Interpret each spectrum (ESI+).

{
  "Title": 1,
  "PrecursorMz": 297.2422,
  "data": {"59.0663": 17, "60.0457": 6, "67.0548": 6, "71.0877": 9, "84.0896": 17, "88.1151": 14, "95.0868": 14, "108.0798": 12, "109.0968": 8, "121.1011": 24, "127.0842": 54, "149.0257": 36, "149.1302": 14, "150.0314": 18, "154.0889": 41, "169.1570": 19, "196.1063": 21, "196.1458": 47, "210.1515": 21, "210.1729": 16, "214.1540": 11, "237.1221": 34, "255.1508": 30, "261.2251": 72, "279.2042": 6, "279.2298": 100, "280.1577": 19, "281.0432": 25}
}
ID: Low-mass fragments fit 121.1011 C9H13+, 95.0868 C7H11+, 67.0548 C5H7+, 60.0457 C2H6NO+. RT = 2.5 min

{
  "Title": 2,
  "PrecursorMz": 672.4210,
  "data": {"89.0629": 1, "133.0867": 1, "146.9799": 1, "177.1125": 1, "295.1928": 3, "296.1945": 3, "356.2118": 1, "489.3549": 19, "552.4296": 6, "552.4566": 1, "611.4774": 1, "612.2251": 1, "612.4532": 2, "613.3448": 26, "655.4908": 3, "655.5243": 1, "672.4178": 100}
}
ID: Tentative composition C33H64NNaO9P+. (p = 0.65). RT = 2.2 min

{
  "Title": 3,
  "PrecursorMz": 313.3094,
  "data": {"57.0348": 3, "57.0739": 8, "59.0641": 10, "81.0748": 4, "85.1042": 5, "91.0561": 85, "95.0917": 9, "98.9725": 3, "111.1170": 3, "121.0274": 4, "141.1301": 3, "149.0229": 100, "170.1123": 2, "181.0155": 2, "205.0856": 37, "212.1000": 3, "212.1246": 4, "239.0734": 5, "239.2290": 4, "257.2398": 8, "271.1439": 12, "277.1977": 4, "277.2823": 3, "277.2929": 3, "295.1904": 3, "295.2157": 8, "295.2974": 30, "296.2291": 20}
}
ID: Tentative composition C20H41O2+. Another ion of the same compound would help confirm this. RT = 2.7 min

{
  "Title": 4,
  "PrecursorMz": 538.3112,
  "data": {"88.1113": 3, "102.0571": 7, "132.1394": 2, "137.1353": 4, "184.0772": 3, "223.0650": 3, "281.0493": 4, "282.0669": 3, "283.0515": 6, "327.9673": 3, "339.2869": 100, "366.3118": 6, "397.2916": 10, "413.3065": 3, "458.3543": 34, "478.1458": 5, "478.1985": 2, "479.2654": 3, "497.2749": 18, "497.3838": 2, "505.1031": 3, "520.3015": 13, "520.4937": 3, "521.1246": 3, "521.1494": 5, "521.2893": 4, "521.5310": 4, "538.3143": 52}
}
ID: Losses from the precursor: H2O to 520.3015, C2H8NO4P to 397.2916. [M+H]+ of C25H48NO9P; a weak lead is CCCCCCCCC=CCCCCCCCC(=O)OCC(O)COP(=O)(O)OCC(N)C(=O)OC or something close to it. Class: Glycerophospholipids. (p = 0.50). RT = 1.5 min.
Possible structures for C25H48NO9P [M+H]+ (probability): CCCCCCCCC=CCCCCCCCC(=O)OCC(O)COP(=O)(O)OCC(N)C(=O)OC, p=0.40 | CCCCCCCCC=CCCCCCCCC(=O)OCC(O)COP(=O)(O)OC(C)C(N)C(=O)O, p=0.26 | not listed, p=0.34

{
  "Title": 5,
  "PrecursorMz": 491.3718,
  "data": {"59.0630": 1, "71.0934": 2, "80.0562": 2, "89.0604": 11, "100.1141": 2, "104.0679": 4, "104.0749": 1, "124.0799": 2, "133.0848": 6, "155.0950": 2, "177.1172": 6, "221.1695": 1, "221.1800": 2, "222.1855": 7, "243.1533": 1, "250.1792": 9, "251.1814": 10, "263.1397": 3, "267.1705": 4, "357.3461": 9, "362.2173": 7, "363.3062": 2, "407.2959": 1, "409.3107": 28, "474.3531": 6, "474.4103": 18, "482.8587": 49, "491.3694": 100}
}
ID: Tentative composition C30H51O5+. RT = 2.9 min

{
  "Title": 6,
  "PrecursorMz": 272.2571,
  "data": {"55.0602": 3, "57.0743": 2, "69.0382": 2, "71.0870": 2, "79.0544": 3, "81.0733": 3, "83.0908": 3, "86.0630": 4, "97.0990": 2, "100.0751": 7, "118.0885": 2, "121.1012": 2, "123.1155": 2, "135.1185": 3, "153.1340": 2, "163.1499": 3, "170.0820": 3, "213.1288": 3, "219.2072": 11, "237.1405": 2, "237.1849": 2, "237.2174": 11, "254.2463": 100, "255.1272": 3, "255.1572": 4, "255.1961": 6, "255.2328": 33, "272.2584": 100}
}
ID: Losses from the precursor: H2O to 254.2463. Formula candidates: C16H34NO2+ (score 0.92, explains 39%). If right, neutral C16H33NO2, [M+H]+. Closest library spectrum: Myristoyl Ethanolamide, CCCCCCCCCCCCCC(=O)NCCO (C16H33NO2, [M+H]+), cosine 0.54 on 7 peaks; too weak to name it. RT = 1.9 min

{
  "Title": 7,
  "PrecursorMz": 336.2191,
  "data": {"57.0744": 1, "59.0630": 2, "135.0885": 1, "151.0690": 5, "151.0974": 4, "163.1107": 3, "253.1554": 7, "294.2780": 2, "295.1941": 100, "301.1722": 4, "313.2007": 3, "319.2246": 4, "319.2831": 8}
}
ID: Formula candidates: C16H34NO4S+ (score 0.36, explains 52%). RT = 2.2 min

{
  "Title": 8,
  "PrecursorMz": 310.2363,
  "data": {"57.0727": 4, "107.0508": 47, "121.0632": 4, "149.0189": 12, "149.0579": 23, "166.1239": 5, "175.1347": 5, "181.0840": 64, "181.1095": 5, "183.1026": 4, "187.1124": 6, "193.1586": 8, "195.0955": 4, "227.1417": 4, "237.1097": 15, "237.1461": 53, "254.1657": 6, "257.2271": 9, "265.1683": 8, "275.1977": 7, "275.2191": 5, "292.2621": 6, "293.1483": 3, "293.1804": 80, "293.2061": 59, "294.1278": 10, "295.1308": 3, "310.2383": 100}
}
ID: Tentative composition C18H32NO3+. The call may need more than this one scan. Much of the strong signal is not assigned to this ion. RT = 1.3 min

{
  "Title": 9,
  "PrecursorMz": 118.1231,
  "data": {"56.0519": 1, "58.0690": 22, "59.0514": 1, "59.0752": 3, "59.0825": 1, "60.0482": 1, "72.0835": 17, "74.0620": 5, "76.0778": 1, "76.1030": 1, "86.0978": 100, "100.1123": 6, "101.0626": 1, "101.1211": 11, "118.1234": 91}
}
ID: Losses from the precursor: CH4O to 86.0978. Low-mass fragments fit 100.1123 C6H14N+. RT = 2.6 min

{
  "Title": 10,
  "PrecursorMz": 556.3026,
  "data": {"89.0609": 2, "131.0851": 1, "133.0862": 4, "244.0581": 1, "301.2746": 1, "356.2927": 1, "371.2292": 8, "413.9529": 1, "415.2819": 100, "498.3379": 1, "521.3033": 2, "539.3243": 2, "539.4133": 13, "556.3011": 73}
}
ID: Losses from the precursor: C2H8NO4P to 415.2819. Tentative composition C28H47NO8P+. RT = 1.6 min

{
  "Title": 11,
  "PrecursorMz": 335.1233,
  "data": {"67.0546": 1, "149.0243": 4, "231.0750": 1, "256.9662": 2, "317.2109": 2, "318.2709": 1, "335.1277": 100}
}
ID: The ion is C19H20NaO4+. Another ion of the same compound would help confirm this. RT = 2.2 min

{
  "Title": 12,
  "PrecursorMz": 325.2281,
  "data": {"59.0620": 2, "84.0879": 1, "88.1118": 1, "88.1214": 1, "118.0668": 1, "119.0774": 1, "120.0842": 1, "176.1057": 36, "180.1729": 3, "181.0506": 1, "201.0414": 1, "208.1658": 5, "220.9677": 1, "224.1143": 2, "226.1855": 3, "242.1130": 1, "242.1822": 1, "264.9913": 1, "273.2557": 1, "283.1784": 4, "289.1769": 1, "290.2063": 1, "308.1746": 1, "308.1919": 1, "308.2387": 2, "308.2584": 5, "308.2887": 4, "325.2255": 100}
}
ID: Formula candidates: C21H29N2O+ (score 0.12, explains 27%). RT = 1.3 min

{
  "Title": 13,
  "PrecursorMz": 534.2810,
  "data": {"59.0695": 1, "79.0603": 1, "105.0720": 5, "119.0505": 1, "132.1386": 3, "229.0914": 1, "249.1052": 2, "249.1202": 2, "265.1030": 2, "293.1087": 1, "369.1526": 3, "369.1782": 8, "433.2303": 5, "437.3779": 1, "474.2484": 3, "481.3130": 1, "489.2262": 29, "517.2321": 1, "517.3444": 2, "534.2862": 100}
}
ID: Losses from the precursor: C2H7N to 489.2262. Low-mass fragments fit 132.1386 C7H18NO+. RT = 1.4 min

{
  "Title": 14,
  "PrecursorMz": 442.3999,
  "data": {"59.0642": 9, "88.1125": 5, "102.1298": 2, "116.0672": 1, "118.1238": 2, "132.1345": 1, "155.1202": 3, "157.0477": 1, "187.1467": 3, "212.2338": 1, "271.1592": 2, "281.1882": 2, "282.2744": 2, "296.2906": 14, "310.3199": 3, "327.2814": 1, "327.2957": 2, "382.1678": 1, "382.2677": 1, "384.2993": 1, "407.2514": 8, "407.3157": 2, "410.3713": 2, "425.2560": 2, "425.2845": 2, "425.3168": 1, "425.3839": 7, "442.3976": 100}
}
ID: Low-mass fragments fit 118.1238 C6H16NO+, 88.1125 C5H14N+. RT = 1.7 min

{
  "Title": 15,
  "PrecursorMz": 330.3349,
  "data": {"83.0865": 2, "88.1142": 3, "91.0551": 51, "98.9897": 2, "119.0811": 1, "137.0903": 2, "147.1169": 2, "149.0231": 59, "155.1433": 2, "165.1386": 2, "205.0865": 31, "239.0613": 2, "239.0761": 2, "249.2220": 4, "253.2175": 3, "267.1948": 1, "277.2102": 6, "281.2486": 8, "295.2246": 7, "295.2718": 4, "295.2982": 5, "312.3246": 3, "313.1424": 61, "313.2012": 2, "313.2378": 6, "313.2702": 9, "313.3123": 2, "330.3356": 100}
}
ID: Tentative composition C20H44NO2+. RT = 2.5 min

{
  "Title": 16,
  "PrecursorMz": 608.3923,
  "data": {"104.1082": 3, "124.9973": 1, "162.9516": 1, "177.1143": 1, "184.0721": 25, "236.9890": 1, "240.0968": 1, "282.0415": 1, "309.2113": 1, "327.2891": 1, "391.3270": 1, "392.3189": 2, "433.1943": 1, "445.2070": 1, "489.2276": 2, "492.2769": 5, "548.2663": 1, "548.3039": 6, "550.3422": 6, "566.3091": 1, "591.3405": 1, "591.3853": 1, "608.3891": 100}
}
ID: A weak lead: PC 22:1;O, C30H58NO9P, [M+H]+. (p = 0.66). RT = 1.7 min

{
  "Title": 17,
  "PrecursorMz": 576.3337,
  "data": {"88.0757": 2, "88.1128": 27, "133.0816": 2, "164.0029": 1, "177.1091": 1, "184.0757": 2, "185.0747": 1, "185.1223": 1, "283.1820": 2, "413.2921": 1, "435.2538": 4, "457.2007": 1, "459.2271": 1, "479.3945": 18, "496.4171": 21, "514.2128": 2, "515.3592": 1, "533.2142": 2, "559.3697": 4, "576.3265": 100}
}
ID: Low-mass fragments fit 88.1128 C5H14N+, 88.0757 C4H10NO+. RT = 1.4 min

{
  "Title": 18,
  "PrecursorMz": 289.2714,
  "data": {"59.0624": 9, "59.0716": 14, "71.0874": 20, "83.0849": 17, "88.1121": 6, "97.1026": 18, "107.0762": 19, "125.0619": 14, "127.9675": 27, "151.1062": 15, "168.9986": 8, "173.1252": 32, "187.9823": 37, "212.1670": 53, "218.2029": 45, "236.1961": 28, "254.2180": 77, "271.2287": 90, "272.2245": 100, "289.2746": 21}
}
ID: Low-mass fragments fit 88.1121 C5H14N+, 83.0849 C6H11+. RT = 2.3 min

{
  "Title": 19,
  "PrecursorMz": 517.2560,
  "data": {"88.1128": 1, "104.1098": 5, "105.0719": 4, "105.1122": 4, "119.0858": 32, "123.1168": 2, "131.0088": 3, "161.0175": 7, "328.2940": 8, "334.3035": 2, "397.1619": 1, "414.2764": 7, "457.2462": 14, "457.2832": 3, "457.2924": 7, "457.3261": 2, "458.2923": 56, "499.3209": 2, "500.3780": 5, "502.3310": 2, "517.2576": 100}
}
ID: Low-mass fragments fit 119.0858 C9H11+, 105.1122 C3H13N4+. RT = 1.8 min

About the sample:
Organism: Homo sapiens
Study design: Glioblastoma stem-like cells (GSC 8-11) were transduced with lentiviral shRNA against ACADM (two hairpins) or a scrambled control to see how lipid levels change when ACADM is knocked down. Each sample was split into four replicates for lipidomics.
Material: cultured cells
Genotype: scrambled shRNA control
Strain: GSC 8-11
Study: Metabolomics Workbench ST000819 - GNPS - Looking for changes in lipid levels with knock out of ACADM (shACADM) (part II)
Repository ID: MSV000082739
